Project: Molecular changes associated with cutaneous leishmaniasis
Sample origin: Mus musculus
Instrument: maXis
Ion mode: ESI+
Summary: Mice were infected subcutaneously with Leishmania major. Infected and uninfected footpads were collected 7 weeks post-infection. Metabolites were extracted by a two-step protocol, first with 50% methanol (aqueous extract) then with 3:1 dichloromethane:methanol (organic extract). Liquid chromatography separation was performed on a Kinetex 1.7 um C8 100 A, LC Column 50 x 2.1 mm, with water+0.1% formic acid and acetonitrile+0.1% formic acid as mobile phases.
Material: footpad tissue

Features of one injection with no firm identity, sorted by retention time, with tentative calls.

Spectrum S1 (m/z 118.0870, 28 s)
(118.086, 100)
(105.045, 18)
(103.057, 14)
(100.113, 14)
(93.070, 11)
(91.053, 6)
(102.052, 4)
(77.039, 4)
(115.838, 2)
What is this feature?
The ion is C5H12NO2+.

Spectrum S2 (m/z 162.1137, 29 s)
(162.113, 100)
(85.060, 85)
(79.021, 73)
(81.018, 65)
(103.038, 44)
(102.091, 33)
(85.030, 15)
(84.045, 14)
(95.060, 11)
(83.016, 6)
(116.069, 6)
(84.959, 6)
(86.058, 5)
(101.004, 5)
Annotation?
The ion is C7H16NO3+. Much of the strong signal is not assigned to this ion.

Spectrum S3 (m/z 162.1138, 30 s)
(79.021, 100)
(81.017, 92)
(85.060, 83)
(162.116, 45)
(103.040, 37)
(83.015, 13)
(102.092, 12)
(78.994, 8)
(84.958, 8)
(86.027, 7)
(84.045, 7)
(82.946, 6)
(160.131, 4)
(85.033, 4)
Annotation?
The ion is C7H16NO3+. Much of the strong signal is not assigned to this ion.
